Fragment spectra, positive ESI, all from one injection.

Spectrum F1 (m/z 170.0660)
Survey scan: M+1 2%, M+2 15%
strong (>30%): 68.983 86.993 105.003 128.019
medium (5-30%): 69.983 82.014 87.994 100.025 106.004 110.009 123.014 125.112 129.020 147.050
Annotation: Probably not a sample metabolite as such: magnesium adduct ion, MgC6H12NO3+. Retention time: 4.3 min. Energy setting: 40.

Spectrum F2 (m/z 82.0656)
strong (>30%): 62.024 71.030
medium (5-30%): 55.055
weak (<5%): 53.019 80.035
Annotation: Low-mass fragments fit 55.055 C4H7+. No confident formula. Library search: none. The spectrum may be mixed. Retention time: 4.3 min. Energy setting: 40.

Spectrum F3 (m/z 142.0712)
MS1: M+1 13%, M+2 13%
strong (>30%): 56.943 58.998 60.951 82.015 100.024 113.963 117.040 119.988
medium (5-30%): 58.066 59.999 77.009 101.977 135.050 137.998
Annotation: Losses from the precursor: C3H6 to 100.024. No confident formula. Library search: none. Retention time: 4.3 min. Energy setting: 40.

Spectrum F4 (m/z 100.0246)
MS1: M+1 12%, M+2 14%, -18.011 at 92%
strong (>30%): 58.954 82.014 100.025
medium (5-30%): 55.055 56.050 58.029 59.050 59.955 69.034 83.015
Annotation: Losses from the precursor: H2O to 82.014. No confident formula. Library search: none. Retention time: 4.3 min. Energy setting: 40.

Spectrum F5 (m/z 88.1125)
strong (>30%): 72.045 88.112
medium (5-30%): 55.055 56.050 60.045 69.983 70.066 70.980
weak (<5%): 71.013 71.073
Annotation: No confident formula. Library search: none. The spectrum may be mixed. Retention time: 4.3 min. Energy setting: 40.

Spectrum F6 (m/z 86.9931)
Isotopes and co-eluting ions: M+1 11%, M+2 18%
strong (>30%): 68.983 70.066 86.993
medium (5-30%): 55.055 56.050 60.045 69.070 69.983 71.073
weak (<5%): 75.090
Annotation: Losses from the precursor: H2O to 68.983. No confident formula. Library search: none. Retention time: 4.3 min. Energy setting: 40.

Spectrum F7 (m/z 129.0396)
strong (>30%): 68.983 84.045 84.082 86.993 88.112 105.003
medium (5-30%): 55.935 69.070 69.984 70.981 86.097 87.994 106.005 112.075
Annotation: Probably not a sample metabolite as such: magnesium adduct ion, MgC4H9O3+. The spectrum may be mixed. Retention time: 4.3 min. Energy setting: 40.

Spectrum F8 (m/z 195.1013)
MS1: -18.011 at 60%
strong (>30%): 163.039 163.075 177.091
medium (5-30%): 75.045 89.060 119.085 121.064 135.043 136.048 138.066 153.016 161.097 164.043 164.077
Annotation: Likely formula C11H14O3 ([M+H]+, ion C11H15O3+). Retention time: 4.3 min. Energy setting: 40.
Candidates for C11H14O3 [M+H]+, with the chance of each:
  0.11 3,3-dimethoxy-1-phenylpropan-1-one, COC(CC(=O)c1ccccc1)OC
  0.05 1-[3-(dimethoxymethyl)phenyl]ethanone, COC(OC)c1cccc(C(C)=O)c1
  0.03 1-[4-(dimethoxymethyl)phenyl]ethanone, COC(OC)c1ccc(C(C)=O)cc1
  0.81 not listed
Assigned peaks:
  m/z 75.045 C3H7O2+
  m/z 119.085 C9H11+
  m/z 163.075 C10H11O2+
  m/z 177.091 C11H13O2+

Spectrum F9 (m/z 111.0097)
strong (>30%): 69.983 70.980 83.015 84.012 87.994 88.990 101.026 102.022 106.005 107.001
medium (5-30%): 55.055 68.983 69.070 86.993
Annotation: Losses from the precursor: CO to 83.015. No confident formula. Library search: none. The spectrum may be mixed. Retention time: 4.3 min. Energy setting: 40.

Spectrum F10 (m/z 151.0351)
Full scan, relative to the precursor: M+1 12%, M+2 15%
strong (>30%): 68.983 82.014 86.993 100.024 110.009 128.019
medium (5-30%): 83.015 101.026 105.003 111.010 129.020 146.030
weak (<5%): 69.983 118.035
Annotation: Probably not a sample metabolite as such: magnesium adduct ion, MgC5H7N2O2+. Retention time: 4.3 min. Energy setting: 40.

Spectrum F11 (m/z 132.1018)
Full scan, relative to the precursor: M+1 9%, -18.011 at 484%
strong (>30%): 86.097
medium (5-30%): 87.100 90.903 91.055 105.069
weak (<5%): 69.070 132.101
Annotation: Likely formula C6H13NO2 ([M+H]+, ion C6H14NO2+). Likely class: Carboxylic acids and derivatives. A better scan would help confirm this. Retention time: 4.3 min. Energy setting: 40.
Candidates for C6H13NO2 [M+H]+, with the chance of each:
  0.25 Leucine, CC(C)CC(N)C(=O)O
  0.05 Isoleucine, CCC(C)C(N)C(=O)O
  0.70 not listed
Assigned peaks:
  m/z 69.070 C5H9+
  m/z 86.097 C5H12N+
  m/z 132.101 C6H14NO2+ (precursor)

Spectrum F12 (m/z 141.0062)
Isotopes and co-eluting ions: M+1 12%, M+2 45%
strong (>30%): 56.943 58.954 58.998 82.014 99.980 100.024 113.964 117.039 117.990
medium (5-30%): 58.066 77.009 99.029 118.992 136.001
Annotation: Probably not a sample metabolite as such: magnesium adduct ion, MgC4H6N2Cl+. Retention time: 4.3 min. Energy setting: 40.

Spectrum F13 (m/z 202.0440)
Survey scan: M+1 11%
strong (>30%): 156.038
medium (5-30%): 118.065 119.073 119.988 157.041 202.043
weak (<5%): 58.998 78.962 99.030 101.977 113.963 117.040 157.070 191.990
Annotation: Composition C9H11ClNO2+; not identified further. What was isolated is the M+2 isotope of that ion. Retention time: 4.3 min. Energy setting: 40.

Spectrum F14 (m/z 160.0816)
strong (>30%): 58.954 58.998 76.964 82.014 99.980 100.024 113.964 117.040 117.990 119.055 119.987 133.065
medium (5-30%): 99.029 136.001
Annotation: Probably not a sample metabolite as such: magnesium adduct ion, MgC5H14NO3+. The spectrum may be mixed. Retention time: 4.3 min. Energy setting: 40.

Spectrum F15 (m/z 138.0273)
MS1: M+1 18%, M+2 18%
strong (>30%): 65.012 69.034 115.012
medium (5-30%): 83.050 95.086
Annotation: No confident formula. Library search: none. Retention time: 4.3 min. Energy setting: 40.

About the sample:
Sample origin: Homo sapiens
MS platform: Thermo Orbitrap Exploris 120
Preparation in this study: 10 uL whole blood extracted with 90 uL cold 5:3:2 methanol:acetonitrile:water, vortexed, centrifuged; positive mode dried and resuspended in 0.1% formic acid. C18 reversed phase LC, Orbitrap full MS 65-975 m/z, 120,000 resolution.
Material: whole blood
Method: positive ion mode, C18
This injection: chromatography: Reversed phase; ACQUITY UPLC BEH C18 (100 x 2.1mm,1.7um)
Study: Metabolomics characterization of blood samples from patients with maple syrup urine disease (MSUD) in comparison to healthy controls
